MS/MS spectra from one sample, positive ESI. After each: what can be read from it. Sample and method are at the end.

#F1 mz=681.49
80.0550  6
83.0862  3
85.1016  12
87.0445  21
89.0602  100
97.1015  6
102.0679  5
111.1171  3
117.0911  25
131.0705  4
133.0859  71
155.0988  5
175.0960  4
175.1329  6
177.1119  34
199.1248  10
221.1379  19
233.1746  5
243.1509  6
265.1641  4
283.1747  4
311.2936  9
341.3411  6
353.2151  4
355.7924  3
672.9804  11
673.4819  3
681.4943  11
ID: By mass alone: 133.0859 C6H13O3+, 117.0911 C6H13O2+, 97.1015 C7H13+, 89.0602 C4H9O2+, 87.0445 C4H7O2+, 85.1016 C6H13+. Commonly read as 133.0859 (polyethylene glycol unit), 89.0602 (polyethylene glycol unit), though other structures fit. Formula: undetermined. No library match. RT 8.9 min.

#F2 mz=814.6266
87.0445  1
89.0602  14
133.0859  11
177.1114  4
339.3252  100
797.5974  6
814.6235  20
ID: By mass alone: 133.0859 C6H13O3+, 89.0602 C4H9O2+. Formula: undetermined. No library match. RT 9.1 min.

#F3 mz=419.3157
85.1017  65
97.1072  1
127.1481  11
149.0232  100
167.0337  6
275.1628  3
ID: By mass alone: 127.1481 C9H19+, 85.1017 C6H13+. Formula: undetermined. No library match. RT 9.2 min.

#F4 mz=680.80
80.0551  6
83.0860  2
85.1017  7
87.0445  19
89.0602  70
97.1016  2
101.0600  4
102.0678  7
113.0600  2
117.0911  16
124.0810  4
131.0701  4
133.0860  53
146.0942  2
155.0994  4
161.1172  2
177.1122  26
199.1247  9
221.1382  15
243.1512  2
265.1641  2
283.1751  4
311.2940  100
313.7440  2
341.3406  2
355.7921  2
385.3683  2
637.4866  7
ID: By mass alone: 133.0860 C6H13O3+, 117.0911 C6H13O2+, 89.0602 C4H9O2+, 87.0445 C4H7O2+, 85.1017 C6H13+. Commonly read as 133.0860 (polyethylene glycol unit), 89.0602 (polyethylene glycol unit), though other structures fit. Formula: undetermined. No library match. RT 8.8 min.

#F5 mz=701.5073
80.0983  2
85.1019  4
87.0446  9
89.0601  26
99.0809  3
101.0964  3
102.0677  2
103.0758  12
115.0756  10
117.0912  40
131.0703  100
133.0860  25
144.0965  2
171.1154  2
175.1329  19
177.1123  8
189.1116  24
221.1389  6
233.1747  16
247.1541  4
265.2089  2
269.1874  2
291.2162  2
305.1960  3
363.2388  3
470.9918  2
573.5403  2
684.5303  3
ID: By mass alone: 133.0860 C6H13O3+, 131.0703 C6H11O3+, 117.0912 C6H13O2+, 115.0756 C6H11O2+, 103.0758 C5H11O2+, 89.0601 C4H9O2+, 87.0446 C4H7O2+. Commonly read as 133.0860 (polyethylene glycol unit), 89.0601 (polyethylene glycol unit), though other structures fit. Formula: undetermined. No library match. RT 8.5 min.

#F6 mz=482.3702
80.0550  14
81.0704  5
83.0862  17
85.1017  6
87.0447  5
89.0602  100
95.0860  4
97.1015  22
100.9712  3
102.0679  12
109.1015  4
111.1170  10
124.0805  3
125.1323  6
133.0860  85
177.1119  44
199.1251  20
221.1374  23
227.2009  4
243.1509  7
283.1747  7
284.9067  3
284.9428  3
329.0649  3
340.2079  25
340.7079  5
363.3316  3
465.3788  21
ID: By mass alone: 133.0860 C6H13O3+, 125.1323 C9H17+, 111.1170 C8H15+, 97.1015 C7H13+, 89.0602 C4H9O2+, 87.0447 C4H7O2+, 85.1017 C6H13+, 83.0862 C6H11+, 81.0704 C6H9+. Commonly read as 133.0860 (polyethylene glycol unit), 89.0602 (polyethylene glycol unit), though other structures fit. Formula: undetermined. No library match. RT 8.6 min.

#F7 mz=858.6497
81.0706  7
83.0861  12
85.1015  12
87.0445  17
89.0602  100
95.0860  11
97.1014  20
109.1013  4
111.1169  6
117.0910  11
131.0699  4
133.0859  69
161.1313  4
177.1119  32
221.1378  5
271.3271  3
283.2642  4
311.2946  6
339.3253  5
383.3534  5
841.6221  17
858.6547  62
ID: By mass alone: 133.0859 C6H13O3+, 117.0910 C6H13O2+, 111.1169 C8H15+, 97.1014 C7H13+, 95.0860 C7H11+, 89.0602 C4H9O2+, 87.0445 C4H7O2+, 85.1015 C6H13+, 83.0861 C6H11+, 81.0706 C6H9+. Commonly read as 133.0859 (polyethylene glycol unit), 89.0602 (polyethylene glycol unit), though other structures fit. Formula: undetermined. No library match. RT 8.6 min.

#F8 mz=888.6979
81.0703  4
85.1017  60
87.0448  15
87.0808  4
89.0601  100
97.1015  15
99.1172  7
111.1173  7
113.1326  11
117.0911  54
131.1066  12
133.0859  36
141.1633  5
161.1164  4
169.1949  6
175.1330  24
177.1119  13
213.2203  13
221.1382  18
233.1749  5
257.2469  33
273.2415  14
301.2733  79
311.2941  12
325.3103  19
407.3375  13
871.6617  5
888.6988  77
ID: By mass alone: 169.1949 C12H25+, 133.0859 C6H13O3+, 131.1066 C7H15O2+, 117.0911 C6H13O2+, 113.1326 C8H17+, 111.1173 C8H15+, 99.1172 C7H15+, 97.1015 C7H13+, 89.0601 C4H9O2+, 87.0448 C4H7O2+, 85.1017 C6H13+. Commonly read as 133.0859 (polyethylene glycol unit), 89.0601 (polyethylene glycol unit), though other structures fit. Formula: undetermined. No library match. RT 8.9 min.

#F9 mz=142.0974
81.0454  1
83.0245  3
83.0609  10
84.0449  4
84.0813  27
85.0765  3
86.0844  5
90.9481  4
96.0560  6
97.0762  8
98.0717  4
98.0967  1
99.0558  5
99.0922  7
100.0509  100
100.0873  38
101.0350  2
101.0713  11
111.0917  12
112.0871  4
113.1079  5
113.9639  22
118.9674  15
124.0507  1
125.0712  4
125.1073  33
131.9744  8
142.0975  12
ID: By mass alone: 111.0917 C6H11N2+, 101.0713 C4H9N2O+, 99.0922 C5H11N2+, 99.0558 C4H7N2O+, 97.0762 C5H9N2+, 84.0813 C5H10N+, 83.0609 C4H7N2+. Commonly read as 84.0813 (lysine or pipecolate immonium), though other structures fit. Formula: undetermined. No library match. RT 9.4 min.

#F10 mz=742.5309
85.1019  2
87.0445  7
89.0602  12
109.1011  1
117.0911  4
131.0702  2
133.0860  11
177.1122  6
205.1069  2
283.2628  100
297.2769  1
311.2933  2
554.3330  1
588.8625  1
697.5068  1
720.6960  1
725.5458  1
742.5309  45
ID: By mass alone: 133.0860 C6H13O3+, 89.0602 C4H9O2+, 87.0445 C4H7O2+. Formula: undetermined. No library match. RT 8.5 min.

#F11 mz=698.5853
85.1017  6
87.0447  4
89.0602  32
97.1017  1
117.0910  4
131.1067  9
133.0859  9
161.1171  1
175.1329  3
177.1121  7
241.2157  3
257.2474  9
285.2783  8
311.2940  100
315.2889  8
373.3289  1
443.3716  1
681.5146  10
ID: By mass alone: 133.0859 C6H13O3+, 131.1067 C7H15O2+, 89.0602 C4H9O2+, 85.1017 C6H13+. Commonly read as 89.0602 (polyethylene glycol unit), though other structures fit. Formula: undetermined. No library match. RT 9.0 min.

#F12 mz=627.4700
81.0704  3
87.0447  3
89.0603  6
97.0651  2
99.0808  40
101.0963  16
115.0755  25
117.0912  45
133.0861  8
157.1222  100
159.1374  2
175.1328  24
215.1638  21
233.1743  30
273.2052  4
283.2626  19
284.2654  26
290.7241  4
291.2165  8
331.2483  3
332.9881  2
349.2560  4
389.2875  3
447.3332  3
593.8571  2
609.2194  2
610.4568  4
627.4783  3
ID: By mass alone: 157.1222 C9H17O2+, 133.0861 C6H13O3+, 117.0912 C6H13O2+, 115.0755 C6H11O2+, 101.0963 C6H13O+, 99.0808 C6H11O+, 89.0603 C4H9O2+. Formula: undetermined. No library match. RT 9.0 min.

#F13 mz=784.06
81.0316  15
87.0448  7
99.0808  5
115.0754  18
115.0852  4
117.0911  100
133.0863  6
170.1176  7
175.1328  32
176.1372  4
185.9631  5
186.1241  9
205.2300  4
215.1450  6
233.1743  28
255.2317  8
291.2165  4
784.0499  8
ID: By mass alone: 170.1176 C9H16NO2+, 133.0863 C6H13O3+, 117.0911 C6H13O2+, 115.0754 C6H11O2+, 87.0448 C4H7O2+. Formula: undetermined. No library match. RT 9.4 min.

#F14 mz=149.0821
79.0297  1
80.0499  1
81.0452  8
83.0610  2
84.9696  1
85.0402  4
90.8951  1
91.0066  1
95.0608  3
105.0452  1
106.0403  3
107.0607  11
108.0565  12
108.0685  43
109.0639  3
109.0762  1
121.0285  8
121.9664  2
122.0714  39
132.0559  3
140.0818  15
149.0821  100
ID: By mass alone: 132.0559 C7H6N3+, 122.0714 C6H8N3+, 107.0607 C6H7N2+, 95.0608 C5H7N2+, 83.0610 C4H7N2+, 81.0452 C4H5N2+. Formula: undetermined. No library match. RT 8.7 min.

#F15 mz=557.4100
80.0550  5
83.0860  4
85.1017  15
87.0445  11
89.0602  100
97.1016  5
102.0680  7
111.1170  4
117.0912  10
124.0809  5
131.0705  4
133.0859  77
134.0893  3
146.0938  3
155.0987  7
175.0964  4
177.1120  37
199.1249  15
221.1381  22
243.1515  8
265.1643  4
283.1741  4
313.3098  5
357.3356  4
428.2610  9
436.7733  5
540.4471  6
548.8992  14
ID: By mass alone: 133.0859 C6H13O3+, 117.0912 C6H13O2+, 97.1016 C7H13+, 89.0602 C4H9O2+, 87.0445 C4H7O2+, 85.1017 C6H13+. Commonly read as 133.0859 (polyethylene glycol unit), 89.0602 (polyethylene glycol unit), though other structures fit. Formula: undetermined. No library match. RT 8.4 min.

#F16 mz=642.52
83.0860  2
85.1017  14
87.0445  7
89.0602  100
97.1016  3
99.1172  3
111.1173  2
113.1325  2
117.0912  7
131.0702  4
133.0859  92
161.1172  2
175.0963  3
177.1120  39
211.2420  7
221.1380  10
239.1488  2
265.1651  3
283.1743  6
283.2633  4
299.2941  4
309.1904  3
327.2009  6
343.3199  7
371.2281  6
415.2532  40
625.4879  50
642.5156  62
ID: By mass alone: 133.0859 C6H13O3+, 117.0912 C6H13O2+, 89.0602 C4H9O2+, 87.0445 C4H7O2+, 85.1017 C6H13+. Commonly read as 133.0859 (polyethylene glycol unit), 89.0602 (polyethylene glycol unit), though other structures fit. Formula: undetermined. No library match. RT 8.3 min.

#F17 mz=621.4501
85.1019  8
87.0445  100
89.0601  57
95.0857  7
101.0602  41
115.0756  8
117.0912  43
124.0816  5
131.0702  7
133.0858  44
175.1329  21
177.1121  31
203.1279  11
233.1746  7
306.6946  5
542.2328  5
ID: By mass alone: 133.0858 C6H13O3+, 131.0702 C6H11O3+, 117.0912 C6H13O2+, 115.0756 C6H11O2+, 101.0602 C5H9O2+, 95.0857 C7H11+, 89.0601 C4H9O2+, 87.0445 C4H7O2+, 85.1019 C6H13+. Commonly read as 133.0858 (polyethylene glycol unit), 89.0601 (polyethylene glycol unit), though other structures fit. Formula: undetermined. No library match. RT 8.6 min.

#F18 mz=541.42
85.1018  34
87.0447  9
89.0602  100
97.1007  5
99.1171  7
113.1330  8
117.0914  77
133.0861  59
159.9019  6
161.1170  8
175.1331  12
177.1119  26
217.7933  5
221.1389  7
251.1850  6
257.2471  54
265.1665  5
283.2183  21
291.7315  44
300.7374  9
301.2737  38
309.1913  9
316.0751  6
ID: By mass alone: 133.0861 C6H13O3+, 117.0914 C6H13O2+, 113.1330 C8H17+, 99.1171 C7H15+, 97.1007 C7H13+, 89.0602 C4H9O2+, 87.0447 C4H7O2+, 85.1018 C6H13+. Commonly read as 133.0861 (polyethylene glycol unit), 89.0602 (polyethylene glycol unit), though other structures fit. Formula: undetermined. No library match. RT 8.8 min.

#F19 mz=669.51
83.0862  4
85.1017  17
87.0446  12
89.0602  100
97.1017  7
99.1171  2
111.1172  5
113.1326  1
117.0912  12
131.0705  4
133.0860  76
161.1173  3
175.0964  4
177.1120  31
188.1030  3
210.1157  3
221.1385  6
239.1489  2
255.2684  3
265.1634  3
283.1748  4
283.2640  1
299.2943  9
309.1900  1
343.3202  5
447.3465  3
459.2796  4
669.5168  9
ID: By mass alone: 133.0860 C6H13O3+, 117.0912 C6H13O2+, 97.1017 C7H13+, 89.0602 C4H9O2+, 87.0446 C4H7O2+, 85.1017 C6H13+. Commonly read as 133.0860 (polyethylene glycol unit), 89.0602 (polyethylene glycol unit), though other structures fit. Formula: undetermined. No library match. RT 8.3 min.

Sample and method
Source: Homo sapiens
MS platform: Q Exactive
Run details: method: Q Exactive; material: feces
Project: AMG SeedGrant
Keywords: fecal, American gut, uk gut
